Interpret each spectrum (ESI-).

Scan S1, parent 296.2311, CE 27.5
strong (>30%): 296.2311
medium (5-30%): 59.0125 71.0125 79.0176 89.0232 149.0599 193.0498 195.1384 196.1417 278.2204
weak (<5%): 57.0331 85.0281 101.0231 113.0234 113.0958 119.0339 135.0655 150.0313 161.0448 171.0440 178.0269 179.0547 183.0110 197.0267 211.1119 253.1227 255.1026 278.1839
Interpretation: Mass differences fit H2O to 278.2204. No formula scored well. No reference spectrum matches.

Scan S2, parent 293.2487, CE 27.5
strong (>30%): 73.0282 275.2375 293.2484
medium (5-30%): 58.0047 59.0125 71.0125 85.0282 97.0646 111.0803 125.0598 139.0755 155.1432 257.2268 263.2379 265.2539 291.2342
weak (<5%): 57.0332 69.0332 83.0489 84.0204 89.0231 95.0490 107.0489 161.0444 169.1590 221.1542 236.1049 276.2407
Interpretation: Mass differences fit CO to 265.2539, CH2O to 263.2379. No formula scored well. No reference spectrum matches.

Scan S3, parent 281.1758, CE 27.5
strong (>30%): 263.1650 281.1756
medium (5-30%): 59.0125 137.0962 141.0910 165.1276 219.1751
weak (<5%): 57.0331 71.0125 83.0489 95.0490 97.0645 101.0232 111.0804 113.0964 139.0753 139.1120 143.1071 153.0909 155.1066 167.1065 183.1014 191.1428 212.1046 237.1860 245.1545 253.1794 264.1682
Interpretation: Mass differences fit H2O to 263.1650, CO2 to 237.1860. No formula scored well. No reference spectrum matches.

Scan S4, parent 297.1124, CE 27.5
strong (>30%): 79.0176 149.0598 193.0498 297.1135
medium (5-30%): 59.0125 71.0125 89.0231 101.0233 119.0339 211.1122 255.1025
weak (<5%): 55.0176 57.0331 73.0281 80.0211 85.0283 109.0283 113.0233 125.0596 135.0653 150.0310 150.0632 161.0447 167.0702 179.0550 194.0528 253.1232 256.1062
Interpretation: Mass differences fit C2H2O to 255.1025, C3H2O3 to 211.1122. No formula scored well. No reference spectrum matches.

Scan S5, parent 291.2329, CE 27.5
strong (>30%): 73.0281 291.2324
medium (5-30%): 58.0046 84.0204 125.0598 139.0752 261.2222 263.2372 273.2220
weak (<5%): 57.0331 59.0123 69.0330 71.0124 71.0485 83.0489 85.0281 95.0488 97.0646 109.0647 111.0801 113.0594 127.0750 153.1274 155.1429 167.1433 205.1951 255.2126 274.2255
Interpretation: Mass differences fit H2O to 273.2220, CH2O to 261.2222, 2 H2O to 255.2126. No formula scored well. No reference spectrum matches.

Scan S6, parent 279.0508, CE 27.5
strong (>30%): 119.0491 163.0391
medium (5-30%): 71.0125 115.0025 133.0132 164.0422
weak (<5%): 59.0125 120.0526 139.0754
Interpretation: Best ion formula, uncertain: C13H11O7-. The call may need more than this one scan.

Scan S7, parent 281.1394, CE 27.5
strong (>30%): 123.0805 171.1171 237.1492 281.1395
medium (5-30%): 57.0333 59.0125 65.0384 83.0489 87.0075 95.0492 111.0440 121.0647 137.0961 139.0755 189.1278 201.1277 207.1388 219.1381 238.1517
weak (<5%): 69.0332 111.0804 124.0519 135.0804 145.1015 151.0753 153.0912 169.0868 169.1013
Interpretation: Mass differences fit CO2 to 237.1492, C2H2O3 to 207.1388. Fragments with one fitting formula: 124.0519 C5H6N3O-. No formula scored well. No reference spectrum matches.

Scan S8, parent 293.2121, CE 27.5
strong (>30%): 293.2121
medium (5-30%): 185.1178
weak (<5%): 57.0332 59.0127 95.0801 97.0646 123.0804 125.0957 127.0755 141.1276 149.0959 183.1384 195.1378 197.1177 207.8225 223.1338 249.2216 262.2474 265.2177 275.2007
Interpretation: Best ion formula, uncertain: C18H29O3-. The call may need more than this one scan.

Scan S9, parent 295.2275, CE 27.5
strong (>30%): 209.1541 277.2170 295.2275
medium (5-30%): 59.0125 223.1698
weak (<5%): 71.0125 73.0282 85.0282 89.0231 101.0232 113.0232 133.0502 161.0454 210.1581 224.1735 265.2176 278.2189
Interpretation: Best ion formula, uncertain: C18H31O3-. The call may need more than this one scan.
Annotated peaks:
295.2275 = C18H31O3- (precursor)
277.2170 = C18H29O2- (loss of H2O)
265.2176 = C17H29O2- (loss of CH2O)
209.1541 = C13H21O2- (loss of C5H10O)

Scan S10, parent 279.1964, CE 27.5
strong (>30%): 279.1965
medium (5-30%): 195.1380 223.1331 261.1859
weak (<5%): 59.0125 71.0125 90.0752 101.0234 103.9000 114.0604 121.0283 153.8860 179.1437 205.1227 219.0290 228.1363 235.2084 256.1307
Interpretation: Mass differences fit H2O to 261.1859, CO2 to 235.2084. No formula scored well. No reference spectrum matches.

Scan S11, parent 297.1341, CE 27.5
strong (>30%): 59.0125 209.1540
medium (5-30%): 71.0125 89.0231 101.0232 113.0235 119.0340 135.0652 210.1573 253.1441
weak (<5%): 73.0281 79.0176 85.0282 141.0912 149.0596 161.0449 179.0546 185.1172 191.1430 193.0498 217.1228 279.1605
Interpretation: Ion C15H21O6-, likely [M-H]- of C15H22O6; structure open.

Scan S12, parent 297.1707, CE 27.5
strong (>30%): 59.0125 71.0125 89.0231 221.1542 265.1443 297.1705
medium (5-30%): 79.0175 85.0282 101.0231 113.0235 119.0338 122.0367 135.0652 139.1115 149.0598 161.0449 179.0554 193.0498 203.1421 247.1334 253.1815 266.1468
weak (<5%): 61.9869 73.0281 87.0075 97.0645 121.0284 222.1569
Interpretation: Ion C16H25O5-, likely [M-H]- of C16H26O5; structure open.

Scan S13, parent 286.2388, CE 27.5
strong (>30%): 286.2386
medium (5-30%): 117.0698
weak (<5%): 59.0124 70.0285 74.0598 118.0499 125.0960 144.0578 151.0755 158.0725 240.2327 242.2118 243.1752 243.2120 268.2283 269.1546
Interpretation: Best ion formula, uncertain: C16H32NO3-.

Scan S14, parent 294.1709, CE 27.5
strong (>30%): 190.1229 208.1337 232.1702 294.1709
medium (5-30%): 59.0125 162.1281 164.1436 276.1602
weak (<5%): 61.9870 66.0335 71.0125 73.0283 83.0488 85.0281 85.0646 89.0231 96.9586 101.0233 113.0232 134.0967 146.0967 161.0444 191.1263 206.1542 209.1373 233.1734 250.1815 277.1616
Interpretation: Mass differences fit H2O to 276.1602, C5H8O4 to 162.1281. No formula scored well. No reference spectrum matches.

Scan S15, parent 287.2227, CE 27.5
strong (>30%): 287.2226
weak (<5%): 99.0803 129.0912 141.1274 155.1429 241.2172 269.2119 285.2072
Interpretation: Mass differences fit H2O to 269.2119, CH2O2 to 241.2172. No formula scored well. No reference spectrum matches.

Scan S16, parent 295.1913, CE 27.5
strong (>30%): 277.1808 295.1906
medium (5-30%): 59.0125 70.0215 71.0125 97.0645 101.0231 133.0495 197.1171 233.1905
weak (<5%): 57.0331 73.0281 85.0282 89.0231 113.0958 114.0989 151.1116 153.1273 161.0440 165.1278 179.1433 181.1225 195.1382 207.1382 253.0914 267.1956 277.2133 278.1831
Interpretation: Composition C17H27O4-; not identified further.

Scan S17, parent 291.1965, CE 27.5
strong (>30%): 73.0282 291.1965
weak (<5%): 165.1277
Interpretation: Best ion formula, uncertain: C18H27O3-.

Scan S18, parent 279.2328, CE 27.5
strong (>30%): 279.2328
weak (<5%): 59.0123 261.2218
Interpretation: Composition C18H31O2-; not identified further.

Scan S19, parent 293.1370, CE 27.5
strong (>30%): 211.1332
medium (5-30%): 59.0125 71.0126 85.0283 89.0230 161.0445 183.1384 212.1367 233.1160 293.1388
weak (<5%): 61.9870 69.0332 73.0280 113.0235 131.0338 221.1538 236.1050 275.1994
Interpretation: Mass differences fit C2H4O2 to 233.1160. No formula scored well. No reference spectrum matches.

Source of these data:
Study organism: Passiflora edulis
Instrument: Q Exactive
Title: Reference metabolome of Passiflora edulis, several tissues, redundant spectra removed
